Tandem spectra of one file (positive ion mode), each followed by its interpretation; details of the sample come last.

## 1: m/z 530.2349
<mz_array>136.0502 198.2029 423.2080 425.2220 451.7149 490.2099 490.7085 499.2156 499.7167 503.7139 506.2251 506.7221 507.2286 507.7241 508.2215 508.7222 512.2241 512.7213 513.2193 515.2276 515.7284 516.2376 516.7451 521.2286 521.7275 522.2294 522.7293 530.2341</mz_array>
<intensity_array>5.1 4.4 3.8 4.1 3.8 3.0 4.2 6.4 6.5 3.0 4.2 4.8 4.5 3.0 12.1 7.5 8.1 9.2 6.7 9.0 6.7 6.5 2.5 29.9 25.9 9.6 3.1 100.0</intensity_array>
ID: Mass differences fit H2O to 512.2241. Fragments with one fitting formula: 136.0502 C6H6N3O+. Eluted at 4.1 min.

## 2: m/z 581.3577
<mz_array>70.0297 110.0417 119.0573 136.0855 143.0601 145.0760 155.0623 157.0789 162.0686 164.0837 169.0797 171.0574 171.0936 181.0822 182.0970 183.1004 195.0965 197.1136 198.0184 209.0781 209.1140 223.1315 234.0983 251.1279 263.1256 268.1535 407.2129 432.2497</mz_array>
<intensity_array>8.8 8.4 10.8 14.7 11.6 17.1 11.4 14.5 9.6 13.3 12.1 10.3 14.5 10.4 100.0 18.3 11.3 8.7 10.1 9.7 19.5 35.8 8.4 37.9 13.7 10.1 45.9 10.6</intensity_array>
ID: Fragments with one fitting formula: 145.0760 C9H9N2+, 143.0601 C9H7N2+. Eluted at 4.1 min.

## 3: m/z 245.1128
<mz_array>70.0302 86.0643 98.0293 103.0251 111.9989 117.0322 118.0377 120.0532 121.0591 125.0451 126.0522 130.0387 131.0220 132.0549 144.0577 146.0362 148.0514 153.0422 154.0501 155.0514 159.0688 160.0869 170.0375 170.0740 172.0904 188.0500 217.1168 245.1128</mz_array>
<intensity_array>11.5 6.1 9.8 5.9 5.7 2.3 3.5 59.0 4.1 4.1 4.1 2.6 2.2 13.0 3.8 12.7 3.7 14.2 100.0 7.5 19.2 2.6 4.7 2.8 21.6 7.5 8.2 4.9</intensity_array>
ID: Mass differences fit C3H9NO2 to 154.0501. Fragments with one fitting formula: 154.0501 C7H8NO3+. Eluted at 2.9 min.

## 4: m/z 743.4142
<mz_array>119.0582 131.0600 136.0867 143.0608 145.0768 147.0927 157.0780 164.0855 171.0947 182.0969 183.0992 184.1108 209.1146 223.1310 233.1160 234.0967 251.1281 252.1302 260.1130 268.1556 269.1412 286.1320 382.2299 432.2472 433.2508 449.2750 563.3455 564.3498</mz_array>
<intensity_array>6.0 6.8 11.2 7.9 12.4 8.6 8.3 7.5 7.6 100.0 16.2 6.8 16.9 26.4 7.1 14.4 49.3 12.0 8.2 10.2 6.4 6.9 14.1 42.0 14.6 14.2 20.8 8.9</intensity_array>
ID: Fragments with one fitting formula: 143.0608 C9H7N2+, 136.0867 C7H10N3+, 131.0600 C8H7N2+. Eluted at 4.1 min.

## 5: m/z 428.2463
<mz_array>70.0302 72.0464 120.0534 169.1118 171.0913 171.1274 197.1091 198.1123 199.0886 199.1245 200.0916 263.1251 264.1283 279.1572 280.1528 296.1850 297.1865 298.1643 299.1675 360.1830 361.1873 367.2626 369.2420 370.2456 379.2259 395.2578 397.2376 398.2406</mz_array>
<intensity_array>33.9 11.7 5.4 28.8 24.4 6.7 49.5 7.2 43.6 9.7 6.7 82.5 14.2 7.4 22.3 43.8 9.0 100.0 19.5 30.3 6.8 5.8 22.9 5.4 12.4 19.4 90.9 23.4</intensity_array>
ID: Mass differences fit C5H8 to 360.1830. Fragments with one fitting formula: 171.0913 C11H11N2+. Eluted at 3.3 min.

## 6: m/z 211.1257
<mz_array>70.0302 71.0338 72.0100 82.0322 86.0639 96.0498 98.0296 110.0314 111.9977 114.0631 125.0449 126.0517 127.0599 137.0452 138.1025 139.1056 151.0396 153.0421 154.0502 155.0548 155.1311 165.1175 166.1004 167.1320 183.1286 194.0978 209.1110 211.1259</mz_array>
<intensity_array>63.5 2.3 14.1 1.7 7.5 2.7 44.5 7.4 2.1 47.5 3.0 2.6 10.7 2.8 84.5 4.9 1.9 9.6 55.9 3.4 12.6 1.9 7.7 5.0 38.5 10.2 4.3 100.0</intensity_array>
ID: Mass differences fit NH3 to 194.0978. Eluted at 2.7 min.

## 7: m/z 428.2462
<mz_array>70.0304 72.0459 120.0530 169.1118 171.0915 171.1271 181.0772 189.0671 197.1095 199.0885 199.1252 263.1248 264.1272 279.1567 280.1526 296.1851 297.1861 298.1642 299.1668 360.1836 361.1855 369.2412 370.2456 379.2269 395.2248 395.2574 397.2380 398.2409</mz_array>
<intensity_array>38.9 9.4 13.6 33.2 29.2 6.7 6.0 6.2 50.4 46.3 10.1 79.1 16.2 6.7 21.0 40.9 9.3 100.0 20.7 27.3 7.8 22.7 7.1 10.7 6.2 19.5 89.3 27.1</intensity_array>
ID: Mass differences fit C5H8 to 360.1836. Fragments with one fitting formula: 171.0915 C11H11N2+. Eluted at 3.4 min.

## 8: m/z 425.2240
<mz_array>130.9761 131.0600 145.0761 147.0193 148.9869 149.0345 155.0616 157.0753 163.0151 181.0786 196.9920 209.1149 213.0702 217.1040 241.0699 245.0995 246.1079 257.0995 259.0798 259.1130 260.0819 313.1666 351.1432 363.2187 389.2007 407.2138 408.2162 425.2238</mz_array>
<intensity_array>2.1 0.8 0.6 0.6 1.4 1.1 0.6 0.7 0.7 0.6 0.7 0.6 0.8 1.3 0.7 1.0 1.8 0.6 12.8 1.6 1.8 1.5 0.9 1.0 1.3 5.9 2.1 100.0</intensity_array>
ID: Mass differences fit H2O to 407.2138. Fragments with one fitting formula: 145.0761 C9H9N2+, 131.0600 C8H7N2+. Eluted at 4.3 min.

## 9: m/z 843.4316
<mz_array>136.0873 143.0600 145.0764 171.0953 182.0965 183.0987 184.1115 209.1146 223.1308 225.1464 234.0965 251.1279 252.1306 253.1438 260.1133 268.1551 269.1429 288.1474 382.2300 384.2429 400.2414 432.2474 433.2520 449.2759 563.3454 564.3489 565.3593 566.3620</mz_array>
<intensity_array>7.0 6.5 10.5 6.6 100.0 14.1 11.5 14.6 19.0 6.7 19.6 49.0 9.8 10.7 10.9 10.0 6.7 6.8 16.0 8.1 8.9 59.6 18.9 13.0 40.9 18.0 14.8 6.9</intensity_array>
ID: Fragments with one fitting formula: 145.0764 C9H9N2+, 143.0600 C9H7N2+, 136.0873 C7H10N3+. Eluted at 4.3 min.

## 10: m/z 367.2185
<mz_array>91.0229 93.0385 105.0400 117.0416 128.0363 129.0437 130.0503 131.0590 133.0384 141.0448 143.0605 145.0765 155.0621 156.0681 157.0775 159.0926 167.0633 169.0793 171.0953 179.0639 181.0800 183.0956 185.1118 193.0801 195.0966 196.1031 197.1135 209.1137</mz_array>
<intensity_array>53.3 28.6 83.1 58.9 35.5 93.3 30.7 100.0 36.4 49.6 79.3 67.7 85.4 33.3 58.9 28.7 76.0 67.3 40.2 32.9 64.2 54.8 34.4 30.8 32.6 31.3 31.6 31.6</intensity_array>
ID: Fragments with one fitting formula: 145.0765 C9H9N2+, 143.0605 C9H7N2+, 141.0448 C9H5N2+, 130.0503 C5H8NO3+. Eluted at 4.2 min.

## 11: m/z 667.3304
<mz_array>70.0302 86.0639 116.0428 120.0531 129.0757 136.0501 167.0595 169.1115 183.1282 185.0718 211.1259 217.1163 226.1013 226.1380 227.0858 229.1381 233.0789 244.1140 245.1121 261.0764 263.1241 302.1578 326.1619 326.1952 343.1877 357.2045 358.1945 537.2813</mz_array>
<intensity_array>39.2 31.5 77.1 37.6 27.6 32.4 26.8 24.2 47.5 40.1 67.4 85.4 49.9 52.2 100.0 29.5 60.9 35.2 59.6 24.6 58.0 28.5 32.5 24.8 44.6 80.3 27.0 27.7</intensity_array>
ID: Fragments with one fitting formula: 136.0501 C6H6N3O+. Eluted at 3.1 min.

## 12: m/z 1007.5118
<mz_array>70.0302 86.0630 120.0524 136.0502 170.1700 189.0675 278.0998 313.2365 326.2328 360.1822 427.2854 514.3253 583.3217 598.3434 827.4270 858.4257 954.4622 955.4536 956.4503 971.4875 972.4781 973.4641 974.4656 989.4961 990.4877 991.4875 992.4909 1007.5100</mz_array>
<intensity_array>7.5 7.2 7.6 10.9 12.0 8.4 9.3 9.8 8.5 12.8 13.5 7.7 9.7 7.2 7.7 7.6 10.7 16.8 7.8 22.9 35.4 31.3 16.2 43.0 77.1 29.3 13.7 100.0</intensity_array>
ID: Mass differences fit 2 H2O to 971.4875. Fragments with one fitting formula: 136.0502 C6H6N3O+. Eluted at 3.8 min.

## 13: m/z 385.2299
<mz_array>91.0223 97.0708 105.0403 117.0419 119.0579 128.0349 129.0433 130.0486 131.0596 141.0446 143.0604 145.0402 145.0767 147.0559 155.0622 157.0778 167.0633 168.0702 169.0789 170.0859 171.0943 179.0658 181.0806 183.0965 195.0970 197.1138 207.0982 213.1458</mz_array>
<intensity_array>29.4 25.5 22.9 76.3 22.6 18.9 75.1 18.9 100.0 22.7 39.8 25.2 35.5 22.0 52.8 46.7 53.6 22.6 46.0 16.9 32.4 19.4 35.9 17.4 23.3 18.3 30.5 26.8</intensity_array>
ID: Fragments with one fitting formula: 143.0604 C9H7N2+, 141.0446 C9H5N2+. Eluted at 4.2 min.

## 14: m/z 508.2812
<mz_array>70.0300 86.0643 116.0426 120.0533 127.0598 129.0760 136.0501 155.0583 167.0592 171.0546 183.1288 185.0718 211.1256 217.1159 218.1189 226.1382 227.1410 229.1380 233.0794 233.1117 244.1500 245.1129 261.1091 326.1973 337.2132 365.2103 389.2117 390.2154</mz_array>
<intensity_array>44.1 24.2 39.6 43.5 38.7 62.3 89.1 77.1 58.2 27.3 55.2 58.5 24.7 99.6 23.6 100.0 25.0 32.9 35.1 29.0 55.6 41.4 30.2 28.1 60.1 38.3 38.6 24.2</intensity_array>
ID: Fragments with one fitting formula: 136.0501 C6H6N3O+. Eluted at 3.1 min.

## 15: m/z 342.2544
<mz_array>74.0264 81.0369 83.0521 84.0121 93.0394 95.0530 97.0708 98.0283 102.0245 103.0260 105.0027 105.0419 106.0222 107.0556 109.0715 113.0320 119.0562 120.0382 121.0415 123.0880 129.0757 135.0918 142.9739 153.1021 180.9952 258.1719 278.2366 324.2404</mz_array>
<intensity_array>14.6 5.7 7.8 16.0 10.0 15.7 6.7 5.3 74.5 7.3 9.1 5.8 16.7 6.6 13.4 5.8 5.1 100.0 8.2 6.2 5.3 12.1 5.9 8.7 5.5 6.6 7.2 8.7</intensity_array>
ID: Fragments with one fitting formula: 153.1021 C8H13N2O+, 135.0918 C8H11N2+. Eluted at 4.2 min.

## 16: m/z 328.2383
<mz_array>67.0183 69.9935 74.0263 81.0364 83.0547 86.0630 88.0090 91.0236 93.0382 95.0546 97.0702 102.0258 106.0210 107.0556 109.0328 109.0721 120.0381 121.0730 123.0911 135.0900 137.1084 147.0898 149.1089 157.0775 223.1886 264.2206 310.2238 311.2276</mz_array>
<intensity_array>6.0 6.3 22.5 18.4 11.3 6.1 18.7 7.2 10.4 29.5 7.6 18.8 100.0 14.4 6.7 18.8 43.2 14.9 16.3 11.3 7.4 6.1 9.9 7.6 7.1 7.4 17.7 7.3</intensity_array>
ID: Fragments with one fitting formula: 67.0183 C4H3O+. Eluted at 4.0 min.

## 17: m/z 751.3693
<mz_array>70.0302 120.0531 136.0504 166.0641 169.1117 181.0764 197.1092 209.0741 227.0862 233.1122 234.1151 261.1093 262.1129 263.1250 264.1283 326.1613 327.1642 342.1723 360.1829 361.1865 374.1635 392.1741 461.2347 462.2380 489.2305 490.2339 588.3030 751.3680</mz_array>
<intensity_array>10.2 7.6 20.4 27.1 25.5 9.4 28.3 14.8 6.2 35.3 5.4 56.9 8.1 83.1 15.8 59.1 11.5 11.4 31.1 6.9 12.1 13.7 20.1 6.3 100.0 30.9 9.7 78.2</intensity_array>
<assignment>"" "" "C6H6N3O+" "C12H8N+" "" "C12H9N2+" "" "" "" "" "" "C11H13N6O2+" "" "C11H15N6O2+" "" "C17H20N5O2+" "" "" "C21H22N5O+" "" "" "" "C18H33N6O8+" "" "C19H33N6O9+" "" "C29H42N5O8+" "C38H51N6O10+ precursor"</assignment>
ID: Tentative composition C38H51N6O10+. The call may need more than this one scan. (p = 0.52). Eluted at 3.1 min.
Ranked candidates for C38H50N6O10 [M+H]+: CC(C)C(NC(=O)C1CCCN1C(=O)C(N)Cc1ccc(O)cc1)C(=O)NC(CCC(=O)O)C(=O)N1CCCC1C(=O)NC(Cc1ccccc1)C(=O)O 35%; not listed 65%

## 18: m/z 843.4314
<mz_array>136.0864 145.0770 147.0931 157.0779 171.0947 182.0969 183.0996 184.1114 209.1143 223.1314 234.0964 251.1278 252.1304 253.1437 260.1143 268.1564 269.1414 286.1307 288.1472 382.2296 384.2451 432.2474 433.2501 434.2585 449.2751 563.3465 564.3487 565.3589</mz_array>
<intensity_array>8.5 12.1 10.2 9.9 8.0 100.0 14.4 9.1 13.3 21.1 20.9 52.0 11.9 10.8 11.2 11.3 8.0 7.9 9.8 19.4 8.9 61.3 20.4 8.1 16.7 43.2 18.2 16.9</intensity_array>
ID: Fragments with one fitting formula: 136.0864 C7H10N3+. Eluted at 4.2 min.

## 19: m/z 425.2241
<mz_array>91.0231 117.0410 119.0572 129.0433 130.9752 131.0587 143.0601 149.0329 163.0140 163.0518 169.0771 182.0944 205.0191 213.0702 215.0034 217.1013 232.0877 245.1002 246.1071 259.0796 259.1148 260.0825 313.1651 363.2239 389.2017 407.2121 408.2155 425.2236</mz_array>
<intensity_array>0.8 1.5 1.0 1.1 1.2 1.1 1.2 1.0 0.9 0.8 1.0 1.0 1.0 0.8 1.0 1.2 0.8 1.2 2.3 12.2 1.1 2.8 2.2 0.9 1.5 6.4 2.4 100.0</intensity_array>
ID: Mass differences fit H2O to 407.2121, 2 H2O to 389.2017. Fragments with one fitting formula: 143.0601 C9H7N2+. Eluted at 4.2 min.

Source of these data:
Source: Micrococcus sp.
Acquired on: impact HD
Study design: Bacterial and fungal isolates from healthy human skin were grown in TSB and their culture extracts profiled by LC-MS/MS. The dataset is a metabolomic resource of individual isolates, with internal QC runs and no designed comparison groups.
Medium: TSB
Setting: human skin isolate
Extract: SPE HLB, 100% MeOH elution
Material: culture extract of skin isolate
Project: Human Skin Microbiome Isolates
